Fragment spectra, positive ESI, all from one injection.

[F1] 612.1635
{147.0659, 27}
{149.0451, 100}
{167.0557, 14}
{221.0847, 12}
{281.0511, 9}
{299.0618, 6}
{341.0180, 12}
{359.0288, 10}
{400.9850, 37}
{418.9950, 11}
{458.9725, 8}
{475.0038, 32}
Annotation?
Likely siloxane background ion. Estimated probability 0.95. Retention 845 s.

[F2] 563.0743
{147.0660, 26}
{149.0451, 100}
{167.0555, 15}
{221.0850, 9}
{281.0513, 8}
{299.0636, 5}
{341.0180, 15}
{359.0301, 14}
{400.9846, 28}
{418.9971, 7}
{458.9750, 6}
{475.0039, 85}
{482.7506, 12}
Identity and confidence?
Likely siloxane background ion. Estimated probability 0.95. Retention 846 s.

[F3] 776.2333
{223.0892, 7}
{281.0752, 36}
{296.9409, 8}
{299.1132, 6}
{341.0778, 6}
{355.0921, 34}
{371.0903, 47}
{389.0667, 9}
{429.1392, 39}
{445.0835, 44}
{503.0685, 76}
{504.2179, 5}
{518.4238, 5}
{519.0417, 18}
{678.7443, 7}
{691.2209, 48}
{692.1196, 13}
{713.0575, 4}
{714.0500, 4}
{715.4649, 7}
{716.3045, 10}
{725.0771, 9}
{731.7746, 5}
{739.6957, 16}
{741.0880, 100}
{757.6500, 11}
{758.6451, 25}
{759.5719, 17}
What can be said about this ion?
Likely siloxane background ion. A better scan would help confirm this. Estimated probability 0.93. Retention 862 s.

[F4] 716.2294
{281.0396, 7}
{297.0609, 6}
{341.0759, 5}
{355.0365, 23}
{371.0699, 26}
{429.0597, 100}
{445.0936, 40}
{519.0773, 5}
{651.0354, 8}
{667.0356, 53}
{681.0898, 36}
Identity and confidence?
Likely siloxane background ion. A better scan would help confirm this. Estimated probability 0.93. Retention 908 s.

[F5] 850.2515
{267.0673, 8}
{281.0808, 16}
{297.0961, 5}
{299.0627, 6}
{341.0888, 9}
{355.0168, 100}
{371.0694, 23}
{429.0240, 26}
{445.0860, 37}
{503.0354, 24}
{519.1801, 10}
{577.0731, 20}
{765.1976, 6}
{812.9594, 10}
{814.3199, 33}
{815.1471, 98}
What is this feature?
Likely siloxane background ion. A better scan would help confirm this. Estimated probability 0.93. Retention 957 s.

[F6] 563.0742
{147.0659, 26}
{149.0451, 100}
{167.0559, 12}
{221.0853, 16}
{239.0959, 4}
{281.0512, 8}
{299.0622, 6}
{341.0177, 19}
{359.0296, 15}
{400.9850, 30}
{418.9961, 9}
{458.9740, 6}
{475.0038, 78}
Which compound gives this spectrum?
Likely siloxane background ion. Estimated probability 0.95. Retention 1036 s.

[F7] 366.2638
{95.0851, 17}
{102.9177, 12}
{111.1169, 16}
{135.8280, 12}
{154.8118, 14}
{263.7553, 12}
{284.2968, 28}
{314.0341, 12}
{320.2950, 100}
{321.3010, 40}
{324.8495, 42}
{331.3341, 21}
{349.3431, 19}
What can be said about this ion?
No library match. No confident formula. Fragments with one fitting formula: 111.1169 C8H15+, 95.0851 C7H11+. Retention 1016 s.

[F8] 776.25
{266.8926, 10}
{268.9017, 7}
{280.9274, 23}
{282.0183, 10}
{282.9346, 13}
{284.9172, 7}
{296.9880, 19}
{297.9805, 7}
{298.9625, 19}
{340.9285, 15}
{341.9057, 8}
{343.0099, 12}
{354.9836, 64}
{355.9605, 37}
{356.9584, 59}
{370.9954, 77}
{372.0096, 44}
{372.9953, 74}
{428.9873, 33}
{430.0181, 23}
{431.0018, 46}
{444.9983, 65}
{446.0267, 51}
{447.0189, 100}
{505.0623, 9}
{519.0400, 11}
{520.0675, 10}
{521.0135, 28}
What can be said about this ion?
Likely siloxane background ion. A better scan would help confirm this. Estimated probability 0.93. Retention 1191 s.

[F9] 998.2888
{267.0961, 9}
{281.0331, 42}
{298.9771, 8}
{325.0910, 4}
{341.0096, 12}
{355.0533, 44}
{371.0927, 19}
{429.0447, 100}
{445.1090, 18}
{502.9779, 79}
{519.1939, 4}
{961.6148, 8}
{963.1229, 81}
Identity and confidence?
Likely siloxane background ion. A better scan would help confirm this. Estimated probability 0.93. Retention 1142 s.

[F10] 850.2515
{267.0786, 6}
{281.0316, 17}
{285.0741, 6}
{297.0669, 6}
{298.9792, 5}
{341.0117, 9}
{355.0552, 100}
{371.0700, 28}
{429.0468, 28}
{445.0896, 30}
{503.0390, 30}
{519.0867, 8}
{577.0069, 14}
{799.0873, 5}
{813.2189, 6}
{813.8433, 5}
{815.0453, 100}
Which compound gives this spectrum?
Likely siloxane background ion. A better scan would help confirm this. Estimated probability 0.93. Retention 940 s.

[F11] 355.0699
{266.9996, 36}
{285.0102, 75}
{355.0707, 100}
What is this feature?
Likely siloxane background ion. Estimated probability 0.95. Retention 944 s.

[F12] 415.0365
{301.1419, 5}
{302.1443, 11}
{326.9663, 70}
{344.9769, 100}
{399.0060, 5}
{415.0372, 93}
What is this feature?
Likely inorganic or metal-containing ion. Estimated probability 0.80. Retention 1115 s.

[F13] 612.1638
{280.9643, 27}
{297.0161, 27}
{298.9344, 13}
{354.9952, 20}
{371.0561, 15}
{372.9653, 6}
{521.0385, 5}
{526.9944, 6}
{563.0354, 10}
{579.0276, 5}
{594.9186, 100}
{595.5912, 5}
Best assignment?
Likely siloxane background ion. A better scan would help confirm this. Estimated probability 0.93. Retention 860 s.

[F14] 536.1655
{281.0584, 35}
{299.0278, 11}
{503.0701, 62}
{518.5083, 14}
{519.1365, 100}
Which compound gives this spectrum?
Likely siloxane background ion. A better scan would help confirm this. Estimated probability 0.93. Retention 1109 s.

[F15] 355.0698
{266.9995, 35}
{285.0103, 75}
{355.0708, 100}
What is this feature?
Likely siloxane background ion. Estimated probability 0.95. Retention 952 s.

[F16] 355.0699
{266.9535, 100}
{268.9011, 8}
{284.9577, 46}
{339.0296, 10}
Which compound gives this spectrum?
Likely siloxane background ion. A better scan would help confirm this. Estimated probability 0.93. Retention 944 s.

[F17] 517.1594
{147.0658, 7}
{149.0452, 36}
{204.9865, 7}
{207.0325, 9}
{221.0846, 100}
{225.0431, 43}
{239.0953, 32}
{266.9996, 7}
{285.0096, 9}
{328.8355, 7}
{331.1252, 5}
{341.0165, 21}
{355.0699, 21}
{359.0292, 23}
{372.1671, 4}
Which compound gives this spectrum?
Likely siloxane background ion. Estimated probability 0.95. Retention 934 s.

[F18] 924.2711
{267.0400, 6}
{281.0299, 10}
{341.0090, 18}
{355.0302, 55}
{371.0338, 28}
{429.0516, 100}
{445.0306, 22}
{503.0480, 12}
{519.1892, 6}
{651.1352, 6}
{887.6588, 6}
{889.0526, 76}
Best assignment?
Likely siloxane background ion. A better scan would help confirm this. Estimated probability 0.93. Retention 1049 s.

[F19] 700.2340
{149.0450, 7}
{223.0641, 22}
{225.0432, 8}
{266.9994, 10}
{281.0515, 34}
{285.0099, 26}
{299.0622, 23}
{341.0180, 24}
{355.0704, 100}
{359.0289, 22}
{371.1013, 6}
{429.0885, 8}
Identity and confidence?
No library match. No confident formula. Retention 1089 s.

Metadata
Acquired on: LTQ Velos ETD
Study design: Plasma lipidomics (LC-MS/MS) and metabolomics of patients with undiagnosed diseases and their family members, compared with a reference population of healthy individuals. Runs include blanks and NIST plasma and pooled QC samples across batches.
Run type: blank
Method: LC-MS/MS lipidomics, positive mode
Project: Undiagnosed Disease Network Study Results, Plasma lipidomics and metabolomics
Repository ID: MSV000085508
